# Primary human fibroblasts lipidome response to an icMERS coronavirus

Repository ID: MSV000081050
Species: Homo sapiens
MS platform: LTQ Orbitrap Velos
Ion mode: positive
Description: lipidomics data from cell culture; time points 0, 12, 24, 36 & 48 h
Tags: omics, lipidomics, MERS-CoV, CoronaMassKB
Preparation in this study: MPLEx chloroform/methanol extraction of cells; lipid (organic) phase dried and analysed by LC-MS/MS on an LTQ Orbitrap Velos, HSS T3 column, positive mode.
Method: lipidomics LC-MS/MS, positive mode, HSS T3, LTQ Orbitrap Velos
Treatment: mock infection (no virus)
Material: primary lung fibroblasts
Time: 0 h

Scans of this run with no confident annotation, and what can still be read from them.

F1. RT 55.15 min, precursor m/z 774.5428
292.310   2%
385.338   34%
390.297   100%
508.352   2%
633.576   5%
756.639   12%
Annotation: Composition C45H77NO7P+; not identified further. This scan alone may not settle the call.

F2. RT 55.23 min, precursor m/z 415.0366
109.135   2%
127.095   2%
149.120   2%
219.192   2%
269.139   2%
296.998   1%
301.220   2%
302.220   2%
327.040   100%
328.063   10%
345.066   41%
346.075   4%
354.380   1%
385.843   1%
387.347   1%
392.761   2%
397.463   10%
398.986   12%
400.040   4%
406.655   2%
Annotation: Reads as inorganic or metal-containing ion. This scan alone may not settle the call.

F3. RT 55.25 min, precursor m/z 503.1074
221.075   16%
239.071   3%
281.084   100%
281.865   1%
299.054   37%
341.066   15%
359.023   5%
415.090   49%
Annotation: Reads as siloxane background ion. This scan alone may not settle the call.
